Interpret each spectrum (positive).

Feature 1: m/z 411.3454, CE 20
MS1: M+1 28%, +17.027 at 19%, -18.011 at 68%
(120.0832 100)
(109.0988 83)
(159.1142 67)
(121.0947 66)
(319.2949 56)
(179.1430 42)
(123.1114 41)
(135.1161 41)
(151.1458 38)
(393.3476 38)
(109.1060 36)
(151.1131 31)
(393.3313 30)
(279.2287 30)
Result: Low-mass fragments fit 151.1131 C10H15O+. It comes off at 3.1 min.

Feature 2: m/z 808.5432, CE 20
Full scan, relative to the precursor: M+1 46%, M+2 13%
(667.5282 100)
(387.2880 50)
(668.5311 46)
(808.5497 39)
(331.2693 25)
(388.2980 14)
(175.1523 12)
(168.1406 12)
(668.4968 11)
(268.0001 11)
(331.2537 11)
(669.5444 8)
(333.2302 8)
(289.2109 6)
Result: Best ion formula, uncertain: C45H79NO9P+. It comes off at 3.1 min.

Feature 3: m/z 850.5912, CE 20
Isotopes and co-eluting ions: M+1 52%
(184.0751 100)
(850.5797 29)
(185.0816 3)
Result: Probably PC 40:6;O, C48H84NO9P, as [M+H]+. Confidence 0.72. It comes off at 3.1 min.

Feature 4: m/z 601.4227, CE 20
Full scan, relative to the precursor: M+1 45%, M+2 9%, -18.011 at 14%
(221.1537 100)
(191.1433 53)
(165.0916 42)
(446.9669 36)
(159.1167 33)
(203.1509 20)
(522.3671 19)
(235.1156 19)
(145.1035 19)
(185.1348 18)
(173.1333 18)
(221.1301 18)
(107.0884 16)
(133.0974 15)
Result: Main product ions: 221.1537 C14H21O2+, 191.1433 C13H19O+, 165.0916 C10H13O2+. Best ion formula, uncertain: C40H57O4+. Class: Prenol lipids. Confidence 0.86. It comes off at 3.1 min.
Structure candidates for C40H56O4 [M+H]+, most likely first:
9'-cis-neoxanthin, CC(C=C=C1C(C)(C)CC(O)CC1(C)O)=CC=CC(C)=CC=CC=C(C)C=CC=C(C)C=CC12OC1(C)CC(O)CC2(C)C: 0.25
Nostoxanthin, CC(C=CC=C(C)C=CC1=C(C)CC(O)C(O)C1(C)C)=CC=CC=C(C)C=CC=C(C)C=CC1=C(C)CC(O)C(O)C1(C)C: 0.05
Neochrome, CC(C=C=C1C(C)(C)CC(O)CC1(C)O)=CC=CC(C)=CC=CC=C(C)C=CC=C(C)C1C=C2C(C)(C)CC(O)CC2(C)O1: 0.04
Salmoxanthin, CC(C=CC=C(C)C=CC1(O)C(C)=CC(O)CC1(C)C)=CC=CC=C(C)C=CC=C(C)C=CC12OC1(C)CC(O)CC2(C)C: 0.03
not listed: 0.63

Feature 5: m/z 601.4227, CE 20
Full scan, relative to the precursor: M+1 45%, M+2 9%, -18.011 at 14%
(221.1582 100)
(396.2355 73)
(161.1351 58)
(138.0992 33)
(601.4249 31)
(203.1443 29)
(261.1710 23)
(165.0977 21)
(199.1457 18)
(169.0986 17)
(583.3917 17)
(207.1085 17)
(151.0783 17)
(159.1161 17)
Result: Composition C40H57O4+; not identified further. A better scan would help confirm this. Much of the strong signal is not assigned to this ion. It comes off at 3.2 min.

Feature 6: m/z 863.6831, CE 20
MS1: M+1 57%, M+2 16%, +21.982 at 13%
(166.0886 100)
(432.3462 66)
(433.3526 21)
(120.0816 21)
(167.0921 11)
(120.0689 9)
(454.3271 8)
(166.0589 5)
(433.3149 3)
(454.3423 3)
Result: Best ion formula, uncertain: C54H91N2O6+. This ion alone may not settle the call. It comes off at 3.2 min.

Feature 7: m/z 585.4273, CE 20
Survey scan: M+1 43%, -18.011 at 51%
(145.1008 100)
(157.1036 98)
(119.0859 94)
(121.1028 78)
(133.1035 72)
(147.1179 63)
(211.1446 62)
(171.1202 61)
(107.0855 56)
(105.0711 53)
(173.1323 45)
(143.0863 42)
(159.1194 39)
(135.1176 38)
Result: Fragment formulas: 173.1323 C13H17+, 147.1179 C11H15+, 145.1008 C11H13+, 119.0859 C9H11+, 107.0855 C8H11+, 105.0711 C8H9+. Likely Antheraxanthin, CC(C=CC=C(C)C=CC1=C(C)CC(O)CC1(C)C)=CC=CC=C(C)C=CC=C(C)C=CC12OC1(C)CC(O)CC2(C)C or a close isomer (C40H56O3, [M+H]+). Much of the strong signal is not assigned to this ion. It comes off at 3.2 min.

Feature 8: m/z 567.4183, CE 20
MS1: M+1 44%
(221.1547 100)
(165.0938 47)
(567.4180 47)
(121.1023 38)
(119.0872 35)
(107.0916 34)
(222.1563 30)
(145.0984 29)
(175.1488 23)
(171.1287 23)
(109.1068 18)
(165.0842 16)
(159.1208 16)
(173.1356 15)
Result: Composition C40H55O2+; not identified further. This ion alone may not settle the call. Much of the strong signal is not assigned to this ion. It comes off at 3.2 min.

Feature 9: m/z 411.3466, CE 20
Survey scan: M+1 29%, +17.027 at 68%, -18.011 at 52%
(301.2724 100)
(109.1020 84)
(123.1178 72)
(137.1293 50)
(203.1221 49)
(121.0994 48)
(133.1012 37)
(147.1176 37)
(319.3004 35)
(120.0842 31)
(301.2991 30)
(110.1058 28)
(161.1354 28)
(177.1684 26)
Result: Low-mass fragments fit 147.1176 C11H15+, 133.1012 C10H13+, 123.1178 C9H15+, 109.1020 C8H13+. It comes off at 3.2 min.

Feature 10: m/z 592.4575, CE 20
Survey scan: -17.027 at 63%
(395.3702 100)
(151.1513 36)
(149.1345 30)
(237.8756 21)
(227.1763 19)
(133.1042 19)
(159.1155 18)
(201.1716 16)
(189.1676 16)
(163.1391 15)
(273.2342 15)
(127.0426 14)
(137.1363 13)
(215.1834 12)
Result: Composition C35H62NO6+; not identified further. A better scan would help confirm this. Much of the strong signal is not assigned to this ion. It comes off at 3.2 min.

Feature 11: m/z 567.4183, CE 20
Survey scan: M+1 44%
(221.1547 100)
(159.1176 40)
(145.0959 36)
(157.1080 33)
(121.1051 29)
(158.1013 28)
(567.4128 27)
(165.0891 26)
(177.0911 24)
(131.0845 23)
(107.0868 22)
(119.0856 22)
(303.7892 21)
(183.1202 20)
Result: Peaks explained: 221.1547 C14H21O2+, 177.0911 C11H13O2+, 159.1176 C12H15+, 119.0856 C9H11+, 107.0868 C8H11+. Best ion formula, uncertain: C40H55O2+. It comes off at 3.2 min.

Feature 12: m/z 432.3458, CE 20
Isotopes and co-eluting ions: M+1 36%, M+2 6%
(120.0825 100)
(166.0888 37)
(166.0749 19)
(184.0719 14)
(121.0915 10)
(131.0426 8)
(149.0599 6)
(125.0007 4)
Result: Composition C27H46NO3+; not identified further. A better scan would help confirm this. Much of the strong signal is not assigned to this ion. It comes off at 3.2 min.

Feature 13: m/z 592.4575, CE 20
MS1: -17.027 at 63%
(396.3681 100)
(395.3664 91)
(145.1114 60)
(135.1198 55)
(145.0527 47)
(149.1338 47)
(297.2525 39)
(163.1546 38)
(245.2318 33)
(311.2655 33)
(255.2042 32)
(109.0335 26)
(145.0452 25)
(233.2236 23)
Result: Fragments: 395.3664 C29H47+, 149.1338 C11H17+. Best ion formula, uncertain: C35H62NO6+. Much of the strong signal is not assigned to this ion. It comes off at 3.2 min.

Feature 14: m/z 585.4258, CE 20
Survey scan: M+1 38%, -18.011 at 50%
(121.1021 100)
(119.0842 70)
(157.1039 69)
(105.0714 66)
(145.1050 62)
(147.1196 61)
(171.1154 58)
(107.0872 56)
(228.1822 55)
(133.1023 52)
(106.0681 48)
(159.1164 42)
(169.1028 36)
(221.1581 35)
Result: Composition C40H57O3+; not identified further. A better scan would help confirm this. Much of the strong signal is not assigned to this ion. It comes off at 3.2 min.

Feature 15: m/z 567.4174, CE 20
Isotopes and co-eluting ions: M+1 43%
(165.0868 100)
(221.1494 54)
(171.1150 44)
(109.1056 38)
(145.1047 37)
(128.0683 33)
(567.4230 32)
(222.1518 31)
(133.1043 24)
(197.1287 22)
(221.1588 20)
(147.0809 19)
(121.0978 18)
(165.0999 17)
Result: Composition C40H55O2+; not identified further. This ion alone may not settle the call. Much of the strong signal is not assigned to this ion. It comes off at 3.2 min.

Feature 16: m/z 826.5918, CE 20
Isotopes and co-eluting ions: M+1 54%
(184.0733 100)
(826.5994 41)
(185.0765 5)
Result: Best ion formula, uncertain: C46H85NO9P+. Confidence 0.62. It comes off at 3.2 min.

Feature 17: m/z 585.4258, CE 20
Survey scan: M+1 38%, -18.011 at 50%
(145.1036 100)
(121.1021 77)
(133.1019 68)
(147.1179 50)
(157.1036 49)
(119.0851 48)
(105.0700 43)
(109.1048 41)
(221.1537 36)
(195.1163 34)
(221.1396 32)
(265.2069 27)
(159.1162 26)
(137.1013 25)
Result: Composition C40H57O3+; not identified further. It comes off at 3.2 min.

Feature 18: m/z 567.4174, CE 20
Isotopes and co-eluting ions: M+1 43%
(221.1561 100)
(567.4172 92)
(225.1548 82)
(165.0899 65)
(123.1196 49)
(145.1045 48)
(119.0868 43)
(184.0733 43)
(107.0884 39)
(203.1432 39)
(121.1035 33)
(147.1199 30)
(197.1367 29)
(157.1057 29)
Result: Unassigned. It comes off at 3.2 min.

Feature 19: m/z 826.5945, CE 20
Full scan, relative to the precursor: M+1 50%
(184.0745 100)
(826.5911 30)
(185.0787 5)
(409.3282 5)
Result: Best ion formula, uncertain: C46H85NO9P+. Confidence 0.62. It comes off at 3.2 min.

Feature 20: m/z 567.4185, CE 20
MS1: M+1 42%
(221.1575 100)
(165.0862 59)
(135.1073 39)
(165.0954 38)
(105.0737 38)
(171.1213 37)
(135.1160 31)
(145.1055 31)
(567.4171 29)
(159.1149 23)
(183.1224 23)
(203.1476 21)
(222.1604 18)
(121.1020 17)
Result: Best ion formula, uncertain: C40H55O2+. This ion alone may not settle the call. Much of the strong signal is not assigned to this ion. It comes off at 3.2 min.

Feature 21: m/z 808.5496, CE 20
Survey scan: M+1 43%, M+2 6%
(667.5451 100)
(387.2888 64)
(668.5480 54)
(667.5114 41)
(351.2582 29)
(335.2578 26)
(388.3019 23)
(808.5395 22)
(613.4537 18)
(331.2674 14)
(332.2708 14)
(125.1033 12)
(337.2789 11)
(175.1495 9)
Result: Probably PE 40:6;O, C45H78NO9P, as [M+H]+. A better scan would help confirm this. Confidence 0.78. It comes off at 3.2 min.

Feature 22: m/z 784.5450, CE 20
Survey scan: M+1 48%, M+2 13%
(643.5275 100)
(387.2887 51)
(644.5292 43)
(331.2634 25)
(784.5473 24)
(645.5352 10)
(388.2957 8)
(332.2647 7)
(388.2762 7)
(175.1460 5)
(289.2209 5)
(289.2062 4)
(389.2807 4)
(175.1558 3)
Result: Assigned ions: 643.5275 C41H71O5+, 389.2807 C21H42O4P+, 387.2887 C25H39O3+, 331.2634 C22H35O2+. Ion C43H79NO9P+, likely [M+H]+ of C43H78NO9P; structure open. Confidence 0.81. It comes off at 3.2 min.

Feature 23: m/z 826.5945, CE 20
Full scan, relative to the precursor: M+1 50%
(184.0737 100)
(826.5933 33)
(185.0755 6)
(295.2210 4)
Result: Best ion formula, uncertain: C46H85NO9P+. Confidence 0.62. It comes off at 3.2 min.

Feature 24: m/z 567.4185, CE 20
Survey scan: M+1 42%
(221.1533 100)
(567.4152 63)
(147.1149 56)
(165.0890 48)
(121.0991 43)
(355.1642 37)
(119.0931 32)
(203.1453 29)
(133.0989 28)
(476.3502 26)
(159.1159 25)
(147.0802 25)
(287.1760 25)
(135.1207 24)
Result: No confident match or formula. It comes off at 3.3 min.

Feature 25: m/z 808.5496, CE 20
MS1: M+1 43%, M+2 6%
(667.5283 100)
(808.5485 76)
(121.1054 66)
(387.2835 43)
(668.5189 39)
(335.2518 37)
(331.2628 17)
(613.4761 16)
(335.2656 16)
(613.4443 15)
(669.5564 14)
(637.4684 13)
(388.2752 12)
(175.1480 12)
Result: Best ion formula, uncertain: C45H79NO9P+. A better scan would help confirm this. Confidence 0.80. It comes off at 3.3 min.

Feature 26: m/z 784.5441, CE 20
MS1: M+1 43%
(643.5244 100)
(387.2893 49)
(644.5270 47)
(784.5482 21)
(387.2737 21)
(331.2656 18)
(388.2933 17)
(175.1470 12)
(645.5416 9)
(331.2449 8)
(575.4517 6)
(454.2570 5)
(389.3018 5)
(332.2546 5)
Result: Probably PE 38:4;O, C43H78NO9P, as [M+H]+. Confidence 0.70. It comes off at 3.3 min.

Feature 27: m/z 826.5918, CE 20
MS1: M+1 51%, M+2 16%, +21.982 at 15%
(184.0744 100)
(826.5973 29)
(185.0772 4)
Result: Best ion formula, uncertain: C46H85NO9P+. Confidence 0.62. It comes off at 3.3 min.

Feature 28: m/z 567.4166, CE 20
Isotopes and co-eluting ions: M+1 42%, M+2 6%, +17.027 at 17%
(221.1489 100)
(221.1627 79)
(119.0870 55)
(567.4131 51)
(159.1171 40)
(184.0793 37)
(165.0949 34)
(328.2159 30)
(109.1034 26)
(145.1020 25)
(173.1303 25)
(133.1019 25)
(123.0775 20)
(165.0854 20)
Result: Low-mass fragments fit 159.1171 C12H15+, 145.1020 C11H13+, 133.1019 C10H13+. It comes off at 3.3 min.

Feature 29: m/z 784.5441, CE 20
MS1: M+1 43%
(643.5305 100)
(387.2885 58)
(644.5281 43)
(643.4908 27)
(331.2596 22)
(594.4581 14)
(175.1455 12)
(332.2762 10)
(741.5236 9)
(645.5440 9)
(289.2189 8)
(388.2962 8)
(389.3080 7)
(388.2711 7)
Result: Probably PE 38:4;O, C43H78NO9P, as [M+H]+. Confidence 0.75. It comes off at 3.3 min.

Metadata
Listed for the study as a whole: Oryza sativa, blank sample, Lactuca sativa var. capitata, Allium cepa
Acquired on: Waters Xevo G2 Q-Tof
Run details: tissue: leaf, stem; growth med: soil (promix and vermiculite); organism: Lagenaria siceraria
Dataset: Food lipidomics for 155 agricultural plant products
